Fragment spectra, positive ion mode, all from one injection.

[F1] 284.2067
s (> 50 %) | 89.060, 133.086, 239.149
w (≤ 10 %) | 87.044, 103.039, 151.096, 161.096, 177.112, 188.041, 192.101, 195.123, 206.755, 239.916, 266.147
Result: [M+NH4]+ of C12H26O6; best candidate, uncertain: 3,6,9,12,15-Pentaoxaheptadecan-1-ol, CCOCCOCCOCCOCCOCCO. Estimated probability 0.55. tR 47 s.
Candidates for C12H26O6 [M+NH4]+, with the chance of each: 3,6,9,12,15-Pentaoxaheptadecan-1-ol, CCOCCOCCOCCOCCOCCO (55%); not listed (45%)
Annotated peaks: 89.060 C4H9O2+; 133.086 C6H13O3+; 151.096 C6H15O4+; 195.123 C8H19O5+ (loss of C4H11NO); 239.149 C10H23O6+ (loss of C2H7N)

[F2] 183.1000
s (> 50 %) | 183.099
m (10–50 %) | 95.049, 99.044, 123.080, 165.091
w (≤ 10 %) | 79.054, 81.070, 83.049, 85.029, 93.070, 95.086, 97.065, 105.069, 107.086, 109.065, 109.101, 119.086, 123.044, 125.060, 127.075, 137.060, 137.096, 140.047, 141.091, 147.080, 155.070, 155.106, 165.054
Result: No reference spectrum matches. Formula: undetermined. By mass alone: 155.106 C9H15O2+, 155.070 C8H11O3+, 141.091 C8H13O2+, 137.096 C9H13O+, 137.060 C8H9O2+, 127.075 C7H11O2+, 125.060 C7H9O2+, 123.080 C8H11O+, 123.044 C7H7O2+, 119.086 C9H11+, 109.101 C8H13+, 109.065 C7H9O+, 107.086 C8H11+, 105.069 C8H9+, 99.044 C5H7O2+, 97.065 C6H9O+, 95.086 C7H11+, 95.049 C6H7O+, 93.070 C7H9+, 85.029 C4H5O2+, 83.049 C5H7O+, 81.070 C6H9+, 79.054 C6H7+. tR 47 s.

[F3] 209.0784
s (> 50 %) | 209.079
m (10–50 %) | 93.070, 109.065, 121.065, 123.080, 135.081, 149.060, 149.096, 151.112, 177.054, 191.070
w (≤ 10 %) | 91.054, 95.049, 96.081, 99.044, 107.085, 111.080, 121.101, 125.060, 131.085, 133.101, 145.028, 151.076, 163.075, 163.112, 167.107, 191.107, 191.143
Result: C9H14NaO4+; most likely C9H14O4 as [M+Na]+. No structure assigned. This ion alone may not settle the call. Estimated probability 0.89. tR 49 s.
Annotated peaks: 91.054 C7H7+; 93.070 C7H9+; 95.049 C6H7O+; 99.044 C5H7O2+; 107.085 C8H11+; 109.065 C7H9O+; 111.080 C7H11O+ (loss of C2H3NaO3); 121.065 C8H9O+ (loss of CH5NaO3); 123.080 C8H11O+ (loss of CH3NaO3); 125.060 C7H9O2+ (loss of C2H5NaO2); 149.060 C9H9O2+ (loss of H5NaO2); 151.076 C9H11O2+ (loss of H3NaO2); 209.079 precursor

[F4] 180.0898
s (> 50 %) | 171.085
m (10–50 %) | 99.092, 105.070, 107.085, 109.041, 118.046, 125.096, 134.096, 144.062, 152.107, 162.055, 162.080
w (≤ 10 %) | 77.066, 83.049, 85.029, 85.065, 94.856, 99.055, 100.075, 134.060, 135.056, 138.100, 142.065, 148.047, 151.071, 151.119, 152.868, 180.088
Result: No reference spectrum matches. Formula: undetermined. Precursor loses H2O to 162.080. By mass alone: 134.096 C9H12N+, 107.085 C8H11+, 105.070 C8H9+, 99.092 C5H11N2+, 99.055 C4H7N2O+, 85.065 C5H9O+. tR 52 s.

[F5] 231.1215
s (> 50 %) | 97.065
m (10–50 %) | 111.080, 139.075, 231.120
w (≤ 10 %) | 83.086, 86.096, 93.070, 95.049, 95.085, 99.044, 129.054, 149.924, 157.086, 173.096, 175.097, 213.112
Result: Best ion formula, uncertain: C11H19O5+. The call may need more than this one scan. Estimated probability 0.70. tR 52 s.
Candidates for C11H18O5 [M+H]+, with the chance of each: 8-(oxiran-2-ylmethoxy)-8-oxooctanoic acid, O=C(O)CCCCCCC(=O)OCC1CO1 (15%); not listed (85%)
Annotated peaks: 93.070 C7H9+; 97.065 C6H9O+; 111.080 C7H11O+; 129.054 C6H9O3+; 139.075 C8H11O2+ (loss of C3H8O3); 231.120 precursor

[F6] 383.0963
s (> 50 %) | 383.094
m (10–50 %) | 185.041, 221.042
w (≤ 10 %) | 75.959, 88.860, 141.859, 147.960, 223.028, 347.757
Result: Composition C15H20NaO10+; not identified further. This scan alone may not settle the call. Estimated probability 0.93. tR 52 s.
Candidates for C15H20O10 [M+Na]+, with the chance of each: Glucosyringic acid, COc1cc(C(=O)O)cc(OC)c1OC1OC(CO)C(O)C(O)C1O (7%); Benzoic acid + 1O, 2MeO, O-Hex, COc1cc(C(=O)OC2OC(CO)C(O)C(O)C2O)cc(OC)c1O (7%); COc1cc(C(=O)OC2C(O)C(O)C(O)C(O)C2O)cc(OC)c1O (6%); COc1cc(C(=O)OC2OC(CO)C(O)C(O)C2O)cc(O)c1OC (5%); COc1cc(C(=O)O)c(OC)cc1OC1OC(CO)C(O)C(O)C1O (in silico) (3%); not listed (72%)
Annotated peaks: 185.041 C6H10NaO5+; 221.042 C9H10NaO5+; 383.094 precursor

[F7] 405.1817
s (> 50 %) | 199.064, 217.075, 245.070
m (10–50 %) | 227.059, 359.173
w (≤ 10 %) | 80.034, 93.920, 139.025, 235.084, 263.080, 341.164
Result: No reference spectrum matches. Tentative formulas, best first: C21H26FN2O5+ (score 0.53, explains 87%). The first would be C21H25FN2O5 as [M+H]+. tR 55 s.

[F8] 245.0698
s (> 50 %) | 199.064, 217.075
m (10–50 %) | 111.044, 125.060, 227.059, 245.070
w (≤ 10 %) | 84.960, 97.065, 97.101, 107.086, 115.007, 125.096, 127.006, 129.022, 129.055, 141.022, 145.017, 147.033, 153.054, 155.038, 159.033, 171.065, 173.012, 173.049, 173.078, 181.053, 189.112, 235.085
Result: Likely metal adduct ion. Estimated probability 0.85. tR 55 s.

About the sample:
Organism listed for the study: Homo sapiens
Instrument: Q Exactive
Preparation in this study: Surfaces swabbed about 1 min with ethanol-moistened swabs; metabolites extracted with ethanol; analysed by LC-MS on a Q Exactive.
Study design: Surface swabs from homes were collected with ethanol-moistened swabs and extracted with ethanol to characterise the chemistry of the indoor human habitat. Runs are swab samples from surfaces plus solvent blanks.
Setting: house
Material: surface swab
Extract: ethanol
Dataset: Homechem LCMS data
Accession: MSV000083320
